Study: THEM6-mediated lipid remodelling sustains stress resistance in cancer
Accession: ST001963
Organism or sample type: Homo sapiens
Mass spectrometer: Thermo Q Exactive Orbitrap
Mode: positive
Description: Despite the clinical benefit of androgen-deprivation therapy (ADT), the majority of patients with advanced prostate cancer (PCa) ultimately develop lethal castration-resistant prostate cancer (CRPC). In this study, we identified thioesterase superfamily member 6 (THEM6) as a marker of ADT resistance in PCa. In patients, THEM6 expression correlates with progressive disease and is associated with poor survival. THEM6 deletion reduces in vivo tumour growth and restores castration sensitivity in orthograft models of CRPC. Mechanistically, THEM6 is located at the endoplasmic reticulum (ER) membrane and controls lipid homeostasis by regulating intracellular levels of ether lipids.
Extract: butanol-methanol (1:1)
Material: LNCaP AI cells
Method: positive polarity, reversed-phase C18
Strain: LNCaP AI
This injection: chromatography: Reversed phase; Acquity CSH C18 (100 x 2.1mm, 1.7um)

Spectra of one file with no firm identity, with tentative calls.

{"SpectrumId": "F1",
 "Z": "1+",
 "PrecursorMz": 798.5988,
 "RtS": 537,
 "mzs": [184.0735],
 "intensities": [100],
 "annotation": ["C5H15NO4P+"]}
Assignment: Tentative composition C45H85NO8P+.

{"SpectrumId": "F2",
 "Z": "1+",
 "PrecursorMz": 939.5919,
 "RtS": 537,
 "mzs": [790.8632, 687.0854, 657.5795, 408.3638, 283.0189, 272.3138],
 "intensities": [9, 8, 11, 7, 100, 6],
 "annotation": ["", "", "C41H78NaO4+", "", "C6H13NaO9P+", ""]}
Assignment: Probably PI 40:3, C49H89O13P, as [M+Na]+. This ion alone may not settle the call. Estimated probability 0.76.

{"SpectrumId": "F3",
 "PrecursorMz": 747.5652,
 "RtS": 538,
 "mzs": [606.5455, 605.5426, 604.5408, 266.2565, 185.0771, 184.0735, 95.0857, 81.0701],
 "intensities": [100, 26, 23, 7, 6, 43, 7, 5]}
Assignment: Losses from the precursor: C2H8NO4P to 606.5455. Low-mass fragments fit 95.0857 C7H11+, 81.0701 C6H9+. Ranked ion formulas (unconfirmed): C40H80N2O8P+ (score 0.48, explains 83%).

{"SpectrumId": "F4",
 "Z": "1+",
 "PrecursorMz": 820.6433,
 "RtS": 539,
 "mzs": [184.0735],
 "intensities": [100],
 "annotation": ["C5H15NO4P+"]}
Assignment: C45H91NO9P+; most likely C45H90NO9P as [M+H]+. No structure assigned. Likely class: Glycerophospholipids. Estimated probability 0.72.

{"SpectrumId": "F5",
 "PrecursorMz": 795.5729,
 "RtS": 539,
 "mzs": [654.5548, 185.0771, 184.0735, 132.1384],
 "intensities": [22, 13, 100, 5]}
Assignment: Composition C45H81NO8P+; not identified further. Likely class: Glycerophospholipids. What was isolated is the M+1 isotope of that ion. Estimated probability 0.94.

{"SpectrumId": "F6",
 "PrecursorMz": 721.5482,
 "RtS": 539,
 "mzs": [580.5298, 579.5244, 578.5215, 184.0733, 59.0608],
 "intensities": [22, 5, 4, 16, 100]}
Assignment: Losses from the precursor: C2H8NO4P to 580.5298. Low-mass fragments fit 59.0608 C2H7N2+. Ranked ion formulas (unconfirmed): C38H78N2O8P+ (score 0.16, explains 88%).

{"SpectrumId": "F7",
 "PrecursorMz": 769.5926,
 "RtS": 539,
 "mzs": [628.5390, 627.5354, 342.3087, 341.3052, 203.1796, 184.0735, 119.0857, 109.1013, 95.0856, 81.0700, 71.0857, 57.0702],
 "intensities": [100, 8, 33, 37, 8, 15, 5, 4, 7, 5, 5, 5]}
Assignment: Low-mass fragments fit 119.0857 C9H11+, 95.0856 C7H11+, 81.0700 C6H9+.

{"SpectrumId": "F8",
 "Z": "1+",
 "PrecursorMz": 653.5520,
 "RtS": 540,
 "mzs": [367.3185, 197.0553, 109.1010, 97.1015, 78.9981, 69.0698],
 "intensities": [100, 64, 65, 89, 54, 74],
 "annotation": ["", "", "C8H13+", "C7H13+", "", "C5H9+"]}
Assignment: Tentative composition C43H73O4+. Estimated probability 0.53.

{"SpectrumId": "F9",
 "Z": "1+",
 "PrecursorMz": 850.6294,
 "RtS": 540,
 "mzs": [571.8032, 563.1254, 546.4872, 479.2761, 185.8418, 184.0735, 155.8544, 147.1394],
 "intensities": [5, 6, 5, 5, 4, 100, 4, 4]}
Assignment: Tentative composition C47H90NNaO8P+. Estimated probability 0.55.

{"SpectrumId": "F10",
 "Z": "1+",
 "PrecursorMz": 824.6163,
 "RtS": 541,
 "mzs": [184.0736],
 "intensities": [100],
 "annotation": ["C5H15NO4P+"]}
Assignment: C47H87NO8P+; most likely C47H86NO8P as [M+H]+. No structure assigned. Likely class: Glycerophospholipids. Estimated probability 1.00.

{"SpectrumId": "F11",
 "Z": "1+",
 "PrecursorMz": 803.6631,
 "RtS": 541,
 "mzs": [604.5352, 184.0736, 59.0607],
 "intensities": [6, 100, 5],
 "annotation": ["", "C5H15NO4P+", "C2H7N2+"]}
Assignment: Tentative composition C45H92N2O7P+. Estimated probability 0.72.

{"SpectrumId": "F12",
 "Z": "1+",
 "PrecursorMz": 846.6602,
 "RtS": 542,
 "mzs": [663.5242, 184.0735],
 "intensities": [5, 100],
 "annotation": ["", "C5H15NO4P+"]}
Assignment: Tentative composition C47H93NO9P+. Estimated probability 0.51.

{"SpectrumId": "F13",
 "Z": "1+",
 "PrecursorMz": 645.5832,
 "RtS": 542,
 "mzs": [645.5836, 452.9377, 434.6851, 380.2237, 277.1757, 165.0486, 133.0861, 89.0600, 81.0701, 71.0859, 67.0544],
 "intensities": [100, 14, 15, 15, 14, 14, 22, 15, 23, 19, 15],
 "annotation": ["C42H77O4+ precursor", "", "", "", "", "", "", "", "C6H9+", "C5H11+", "C5H7+"]}
Assignment: Tentative composition C42H77O4+. Likely class: Glycerolipids. Estimated probability 0.74.

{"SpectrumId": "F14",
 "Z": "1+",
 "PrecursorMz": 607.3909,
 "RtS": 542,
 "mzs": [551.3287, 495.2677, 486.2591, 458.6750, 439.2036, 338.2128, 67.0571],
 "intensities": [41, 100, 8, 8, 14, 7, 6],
 "annotation": ["C34H48O4P+ loss of C4H8", "C30H40O4P+ loss of C8H16", "", "", "C26H32O4P+ loss of C12H24", "", ""]}
Assignment: C38H56O4P+; most likely C38H55O4P as [M+H]+. No structure assigned. Estimated probability 0.85.
Ranked candidates for C38H55O4P [M+H]+: CC(C)(C)c1ccc(OP(=O)(Oc2ccc(C(C)(C)C)cc2C(C)(C)C)Oc2ccc(C(C)(C)C)cc2C(C)(C)C)cc1 (in silico), p=0.16 | (2-tert-butylphenyl) bis(2,4-ditert-butylphenyl) phosphate, CC(C)(C)c1ccc(OP(=O)(Oc2ccccc2C(C)(C)C)Oc2ccc(C(C)(C)C)cc2C(C)(C)C)c(C(C)(C)C)c1, p=0.04 | something else, p=0.80

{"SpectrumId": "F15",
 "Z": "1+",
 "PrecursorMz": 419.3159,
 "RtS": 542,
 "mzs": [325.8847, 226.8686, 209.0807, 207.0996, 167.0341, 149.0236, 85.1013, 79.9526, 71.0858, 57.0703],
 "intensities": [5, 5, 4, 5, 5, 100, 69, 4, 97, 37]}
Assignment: Ranked ion formulas (unconfirmed): C26H43O4+ (score 0.88, explains 73%). Under C26H43O4+: fragments: 209.0807 C11H13O4+, 167.0341 C8H7O4+, 149.0236 C8H5O3+, 85.1013 C6H13+, 71.0858 C5H11+, 57.0703 C4H9+. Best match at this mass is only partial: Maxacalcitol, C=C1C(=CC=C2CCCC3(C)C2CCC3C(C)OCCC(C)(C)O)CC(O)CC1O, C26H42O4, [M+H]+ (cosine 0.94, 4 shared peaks).

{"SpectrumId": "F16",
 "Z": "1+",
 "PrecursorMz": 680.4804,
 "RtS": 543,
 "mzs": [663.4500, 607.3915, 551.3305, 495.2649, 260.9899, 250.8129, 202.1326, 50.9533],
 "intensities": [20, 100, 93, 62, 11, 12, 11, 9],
 "annotation": ["", "C38H56O4P+ loss of C4H11N", "C34H48O4P+ loss of C8H19N", "C30H40O4P+ loss of C12H27N", "", "", "", ""]}
Assignment: [M+NH4]+ of C42H63O4P; best candidate, uncertain: Tris(2,4-di-tert-butylphenyl)phosphate, CC(C)(C)c1ccc(OP(=O)(Oc2ccc(C(C)(C)C)cc2C(C)(C)C)Oc2ccc(C(C)(C)C)cc2C(C)(C)C)c(C(C)(C)C)c1. Estimated probability 0.61.
Ranked candidates for C42H63O4P [M+NH4]+: Tris(2,4-di-tert-butylphenyl)phosphate, CC(C)(C)c1ccc(OP(=O)(Oc2ccc(C(C)(C)C)cc2C(C)(C)C)Oc2ccc(C(C)(C)C)cc2C(C)(C)C)c(C(C)(C)C)c1, p=0.61 | something else, p=0.39

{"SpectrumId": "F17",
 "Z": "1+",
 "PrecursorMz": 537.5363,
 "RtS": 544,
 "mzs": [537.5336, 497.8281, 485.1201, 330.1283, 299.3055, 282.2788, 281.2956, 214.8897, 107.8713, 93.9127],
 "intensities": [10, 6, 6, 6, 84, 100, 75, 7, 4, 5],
 "annotation": ["C34H69N2O2+ precursor", "", "", "", "C18H39N2O+", "C18H36NO+", "C18H37N2+", "", "", ""]}
Assignment: [M+H]+ of C34H68N2O2; probably N-[2-(hexadecanoylamino)ethyl]hexadecanamide, CCCCCCCCCCCCCCCC(=O)NCCNC(=O)CCCCCCCCCCCCCCC or a near isomer. Estimated probability 0.71.
Ranked candidates for C34H68N2O2 [M+H]+: N-[2-(hexadecanoylamino)ethyl]hexadecanamide, CCCCCCCCCCCCCCCC(=O)NCCNC(=O)CCCCCCCCCCCCCCC, p=0.71 | 2-hexyl-N-[2-(2-hexyldecanoylamino)ethyl]decanamide, CCCCCCCCC(CCCCCC)C(=O)NCCNC(=O)C(CCCCCC)CCCCCCCC, p=0.04 | something else, p=0.25

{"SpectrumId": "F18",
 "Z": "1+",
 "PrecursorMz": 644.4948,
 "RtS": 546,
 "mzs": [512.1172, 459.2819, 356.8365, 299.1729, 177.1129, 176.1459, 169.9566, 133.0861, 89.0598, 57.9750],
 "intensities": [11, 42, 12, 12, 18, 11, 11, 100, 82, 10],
 "annotation": ["", "C20H43O11+ loss of C12H27N", "", "C15H25NO5+•", "C8H17O4+", "", "", "C6H13O3+", "C4H9O2+", ""]}
Assignment: C32H70NO11+; most likely C32H66O11 as [M+NH4]+. No structure assigned. Likely class: Organooxygen compounds. Estimated probability 0.87.
Ranked candidates for C32H66O11 [M+NH4]+: CCCCCCCCCCCCOCCOCCOCCOCCOCCOCCOCCOCCOCCOCCO, p=0.37 | CC(C)CC(C)CC(CC(C)C)OCCOCCOCCOCCOCCOCCOCCOCCOCCOCCO, p=0.06 | CCCCCCCCCCC(C)OCCOCCOCCOCCOCCOCCOCCOCCOCCOCCO (in silico), p=0.04 | something else, p=0.53

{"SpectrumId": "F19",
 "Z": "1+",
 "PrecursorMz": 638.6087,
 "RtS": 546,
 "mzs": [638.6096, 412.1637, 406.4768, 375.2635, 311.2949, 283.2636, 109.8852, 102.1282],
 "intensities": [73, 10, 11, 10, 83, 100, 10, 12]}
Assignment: Ranked ion formulas (unconfirmed): C40H80NO4+ (score 0.71, explains 64%). Under C40H80NO4+: main product ions: 311.2949 C20H39O2+, 283.2636 C18H35O2+.

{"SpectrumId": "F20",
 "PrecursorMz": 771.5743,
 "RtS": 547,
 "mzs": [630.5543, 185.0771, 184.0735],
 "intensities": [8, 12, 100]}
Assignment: Composition C43H81NO8P+; not identified further. Likely class: Glycerophospholipids. What was isolated is the M+1 isotope of that ion. Estimated probability 0.97.

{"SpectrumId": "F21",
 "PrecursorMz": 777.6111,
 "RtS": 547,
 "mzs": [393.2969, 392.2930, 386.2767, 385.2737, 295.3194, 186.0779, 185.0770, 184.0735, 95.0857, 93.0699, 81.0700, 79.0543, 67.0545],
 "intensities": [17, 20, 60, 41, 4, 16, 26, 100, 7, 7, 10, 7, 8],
 "annotation": ["", "C20H43NO4P+", "", "C25H37O3+", "", "", "", "C5H15NO4P+", "C7H11+", "C7H9+", "C6H9+", "C6H7+", "C5H7+"]}
Assignment: Tentative composition C42H86N2O8P+. This ion alone may not settle the call. Estimated probability 0.64.

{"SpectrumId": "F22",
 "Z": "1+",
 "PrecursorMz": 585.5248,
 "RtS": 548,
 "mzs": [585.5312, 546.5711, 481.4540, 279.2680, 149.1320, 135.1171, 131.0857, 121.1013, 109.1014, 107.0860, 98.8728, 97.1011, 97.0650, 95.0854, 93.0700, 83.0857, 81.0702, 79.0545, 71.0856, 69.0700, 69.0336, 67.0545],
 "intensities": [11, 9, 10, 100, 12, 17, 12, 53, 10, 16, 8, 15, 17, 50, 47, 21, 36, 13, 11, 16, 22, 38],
 "annotation": ["C39H69O3+ precursor", "", "", "C19H35O+", "C11H17+", "C10H15+", "C10H11+", "C9H13+", "C8H13+", "C8H11+", "", "C7H13+", "C6H9O+", "C7H11+", "C7H9+", "C6H11+", "C6H9+", "C6H7+", "C5H11+", "C5H9+", "C4H5O+", "C5H7+"]}
Assignment: Tentative composition C39H69O3+.
